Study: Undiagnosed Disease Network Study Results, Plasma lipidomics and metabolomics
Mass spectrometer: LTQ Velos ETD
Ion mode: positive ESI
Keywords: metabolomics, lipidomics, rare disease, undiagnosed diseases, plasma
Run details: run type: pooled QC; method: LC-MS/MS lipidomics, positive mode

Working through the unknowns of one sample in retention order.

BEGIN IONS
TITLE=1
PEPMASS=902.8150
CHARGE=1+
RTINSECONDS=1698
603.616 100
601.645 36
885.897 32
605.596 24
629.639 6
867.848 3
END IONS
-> Tentative composition C57H108NO6+.

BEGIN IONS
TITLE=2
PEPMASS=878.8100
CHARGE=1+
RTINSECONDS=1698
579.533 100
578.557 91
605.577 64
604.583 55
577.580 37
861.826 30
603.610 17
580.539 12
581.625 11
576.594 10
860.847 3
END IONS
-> Tentative composition C55H106NO6+. The selected precursor is its M+2 isotope peak. Confidence 0.86.

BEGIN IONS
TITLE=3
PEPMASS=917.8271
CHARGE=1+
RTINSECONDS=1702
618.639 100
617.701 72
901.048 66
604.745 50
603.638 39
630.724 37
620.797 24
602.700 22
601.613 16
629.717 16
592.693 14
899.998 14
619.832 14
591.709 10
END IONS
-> Tentative composition C57H109N2O6+. This ion alone may not settle the call.

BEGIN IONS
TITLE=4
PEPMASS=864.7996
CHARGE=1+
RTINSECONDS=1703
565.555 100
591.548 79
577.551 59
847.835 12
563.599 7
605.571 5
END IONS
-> Composition C54H106NO6+; not identified further. A better scan would help confirm this.

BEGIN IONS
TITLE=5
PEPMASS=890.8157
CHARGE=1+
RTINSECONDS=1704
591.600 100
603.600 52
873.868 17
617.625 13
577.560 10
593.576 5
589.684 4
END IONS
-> Composition C56H108NO6+; not identified further. A better scan would help confirm this.

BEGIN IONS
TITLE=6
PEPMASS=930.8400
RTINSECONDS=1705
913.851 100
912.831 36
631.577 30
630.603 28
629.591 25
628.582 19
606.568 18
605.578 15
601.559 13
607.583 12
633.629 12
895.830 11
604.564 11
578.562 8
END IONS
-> Composition C59H110NO6+; not identified further. The selected precursor is its M+2 isotope peak.

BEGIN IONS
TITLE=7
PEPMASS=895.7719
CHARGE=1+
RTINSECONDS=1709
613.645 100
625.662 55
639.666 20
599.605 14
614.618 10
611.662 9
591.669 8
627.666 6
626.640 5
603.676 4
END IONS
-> Composition C56H104NaO6+; not identified further. A better scan would help confirm this.

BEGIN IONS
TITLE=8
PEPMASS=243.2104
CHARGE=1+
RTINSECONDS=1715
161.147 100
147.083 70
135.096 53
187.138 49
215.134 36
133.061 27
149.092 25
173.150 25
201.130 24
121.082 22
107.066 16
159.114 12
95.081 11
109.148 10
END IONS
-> Composition C18H27+; not identified further. A better scan would help confirm this. Much of the strong signal is not assigned to this ion.
